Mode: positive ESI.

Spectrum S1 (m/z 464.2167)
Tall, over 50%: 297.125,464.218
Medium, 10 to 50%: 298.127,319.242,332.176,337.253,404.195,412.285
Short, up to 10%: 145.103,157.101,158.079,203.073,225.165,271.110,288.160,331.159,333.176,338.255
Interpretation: Tentative composition C26H30N3O5+. This scan alone may not settle the call. RT = 4.7 min.
Peak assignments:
  m/z 464.218 C26H30N3O5+ (precursor)
  m/z 404.195 C24H26N3O3+ (C2H4O2 lost)
  m/z 332.176 C21H22N3O+ (C5H8O4 lost)
  m/z 297.125 C20H15N3+•
  m/z 288.160 C17H22NO3+ (C9H8N2O2 lost)
  m/z 225.165 C17H21+
  m/z 157.101 C12H13+

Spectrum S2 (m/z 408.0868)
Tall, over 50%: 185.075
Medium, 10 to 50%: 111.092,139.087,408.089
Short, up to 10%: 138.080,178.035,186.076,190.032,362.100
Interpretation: Tentative composition C18H22N3O2S3+. RT = 6.8 min.
Possible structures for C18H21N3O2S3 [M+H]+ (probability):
  0.17 CN1C2SCC1(C)C(=O)N1C2CSC1C1CSC(c2ccccc2O)=N1 (in silico)
  0.83 other
Peak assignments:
  m/z 408.089 C18H22N3O2S3+ (precursor)
  m/z 362.100 C17H20N3O2S2+ (CH2S lost)
  m/z 190.032 C10H8NOS+
  m/z 185.075 C8H13N2OS+
  m/z 178.035 C6H12NOS2+
  m/z 139.087 C7H11N2O+
  m/z 111.092 C6H11N2+

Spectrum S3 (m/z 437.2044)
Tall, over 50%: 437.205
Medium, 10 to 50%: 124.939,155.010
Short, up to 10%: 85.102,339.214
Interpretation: Tentative composition C23H30N2NaO5+. RT = 7.9 min.
Peak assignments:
  m/z 437.205 C23H30N2NaO5+ (precursor)
  m/z 85.102 C6H13+

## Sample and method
Species: Homo sapiens
Instrument: maXis
Material: blood plasma
Clinical group: HIV+, Current MDD
Mdd onset: After HIV
Title: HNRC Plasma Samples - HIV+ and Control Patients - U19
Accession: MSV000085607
